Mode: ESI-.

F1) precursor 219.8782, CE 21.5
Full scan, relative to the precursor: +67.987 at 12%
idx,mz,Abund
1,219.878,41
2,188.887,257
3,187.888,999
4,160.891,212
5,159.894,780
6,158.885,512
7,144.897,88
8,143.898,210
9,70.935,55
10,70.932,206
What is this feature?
Likely inorganic or metal-containing ion. RT = 1121 s

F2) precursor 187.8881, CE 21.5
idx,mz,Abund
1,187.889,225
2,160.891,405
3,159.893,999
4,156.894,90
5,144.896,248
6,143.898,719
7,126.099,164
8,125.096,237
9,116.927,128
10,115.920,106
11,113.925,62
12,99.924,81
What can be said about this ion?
Likely inorganic or metal-containing ion. RT = 1121 s

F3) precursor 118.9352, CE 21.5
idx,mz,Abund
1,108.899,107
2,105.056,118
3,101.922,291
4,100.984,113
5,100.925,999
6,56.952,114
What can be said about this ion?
Likely inorganic or metal-containing ion. A better scan would help confirm this. The spectrum may be mixed. RT = 1121 s

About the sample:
Species: Solanum lycopersicum
MS platform: Thermo Q Exactive Plus Orbitrap
Run details: material: roots; method: C30 reversed phase, negative mode; extract: isopropanol/chloroform/methanol lipid extraction; treatment: hypoxia (48 h waterlogging); strain: Moneymaker; chromatography: Reversed phase; Thermo Accucore C30 (150 x 2.1mm,2.6um)
Study: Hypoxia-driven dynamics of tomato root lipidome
